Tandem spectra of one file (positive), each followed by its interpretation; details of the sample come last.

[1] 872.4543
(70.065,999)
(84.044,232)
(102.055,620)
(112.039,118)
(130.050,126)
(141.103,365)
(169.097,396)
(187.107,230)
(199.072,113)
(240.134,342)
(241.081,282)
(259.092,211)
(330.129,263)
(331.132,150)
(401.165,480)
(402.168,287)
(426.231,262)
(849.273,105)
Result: Low-mass fragments fit 169.097 C8H13N2O2+, 141.103 C7H13N2O+, 130.050 C5H8NO3+, 112.039 C5H6NO2+, 102.055 C4H8NO2+, 84.044 C4H6NO+, 70.065 C4H8N+. Commonly read as 84.044 (glutamate or glutamine fragment), 70.065 (proline immonium), though other structures fit. No formula scored well. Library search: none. Retention time: 3.5 min.

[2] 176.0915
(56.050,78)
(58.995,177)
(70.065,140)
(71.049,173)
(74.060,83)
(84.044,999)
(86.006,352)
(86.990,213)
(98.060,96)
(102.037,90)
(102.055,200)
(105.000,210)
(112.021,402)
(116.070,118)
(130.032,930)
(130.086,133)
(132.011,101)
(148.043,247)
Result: Likely formula C7H13NO4 ([M+H]+, ion C7H14NO4+). Much of the strong signal is not assigned to this ion. Retention time: 1.1 min.

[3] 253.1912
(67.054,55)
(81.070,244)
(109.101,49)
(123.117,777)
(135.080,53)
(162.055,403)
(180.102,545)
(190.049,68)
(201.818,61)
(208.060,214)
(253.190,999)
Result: Likely formula C14H24N2O2 ([M+H]+, ion C14H25N2O2+). Estimated probability 0.89. Retention time: 3.4 min.
Candidates for C14H24N2O2 [M+H]+, with the chance of each: CC1CC(=O)N(C2CC(C)(C)NC(C)(C)C2)C1=O 0.34; 1-(2,2,6,6-tetramethylpiperidin-4-yl)piperidine-2,6-dione, CC1(C)CC(N2C(=O)CCCC2=O)CC(C)(C)N1 0.15; none of these 0.51
Peak formulas, by exact mass: 67.054 C5H7+; 81.070 C6H9+; 109.101 C8H13+; 123.117 C9H15+; 135.080 C9H11O+; 180.102 C10H14NO2+; 253.190 C14H25N2O2+ precursor

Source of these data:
Sample origin: Mus musculus
Acquired on: Q Exactive
Sample metadata: material: feces; genotype: Baat knockout; extract: 70% methanol
Project: BAAT knockout mouse metabolome
MassIVE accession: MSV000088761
